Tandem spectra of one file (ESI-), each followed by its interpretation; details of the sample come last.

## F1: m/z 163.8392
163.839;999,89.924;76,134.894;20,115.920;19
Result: Reads as inorganic or metal-containing ion. Retention time: 17.6 min. Collision energy 40.

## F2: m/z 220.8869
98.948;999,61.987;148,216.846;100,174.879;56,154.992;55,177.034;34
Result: Reads as inorganic or metal-containing ion. The spectrum may be mixed. Retention time: 17.7 min. Collision energy 40.

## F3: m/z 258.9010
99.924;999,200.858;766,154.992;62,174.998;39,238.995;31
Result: Reads as inorganic or metal-containing ion. Retention time: 17.6 min. Collision energy 40.

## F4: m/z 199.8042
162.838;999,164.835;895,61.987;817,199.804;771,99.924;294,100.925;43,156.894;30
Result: Reads as inorganic or metal-containing ion. Retention time: 17.6 min. Collision energy 40.

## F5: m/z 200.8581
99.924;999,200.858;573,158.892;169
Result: Reads as inorganic or metal-containing ion. Retention time: 17.7 min. Collision energy 40.

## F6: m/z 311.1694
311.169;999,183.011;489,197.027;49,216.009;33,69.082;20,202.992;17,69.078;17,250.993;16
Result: Ion formula probably C17H27O3S-. This spectrum alone may not be enough to confirm it. Retention time: 17.8 min. Collision energy 40.
Peak assignments: 183.011: C8H7O3S-; 197.027: C9H9O3S-; 311.169: C17H27O3S- precursor
Chance of each structure for C17H28O3S [M-H]-: C11-LAS, CCCCCCC(CCCC)c1ccc(S(=O)(=O)O)cc1, p=5%; 4-undecan-3-ylbenzenesulfonic acid, CCCCCCCCC(CC)c1ccc(S(=O)(=O)O)cc1, p=4%; 4-undecan-2-ylbenzenesulfonic acid, CCCCCCCCCC(C)c1ccc(S(=O)(=O)O)cc1, p=3%; other, p=88%

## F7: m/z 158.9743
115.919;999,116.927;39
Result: Reads as inorganic or metal-containing ion. Retention time: 17.8 min. Collision energy 40.

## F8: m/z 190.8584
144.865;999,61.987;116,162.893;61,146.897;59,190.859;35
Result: Reads as inorganic or metal-containing ion. Retention time: 17.8 min. Collision energy 40.

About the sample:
Species: Mus musculus
MS platform: Thermo Q Exactive Plus Orbitrap
Preparation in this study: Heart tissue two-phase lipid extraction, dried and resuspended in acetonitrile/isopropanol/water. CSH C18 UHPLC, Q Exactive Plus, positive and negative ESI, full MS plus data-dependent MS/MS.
Time: 2 weeks post-surgery
Genotype: Fgf21 floxed control (wild type)
Treatment: sham surgery (control)
Material: heart
Method: negative ion mode, reversed phase C18
Project: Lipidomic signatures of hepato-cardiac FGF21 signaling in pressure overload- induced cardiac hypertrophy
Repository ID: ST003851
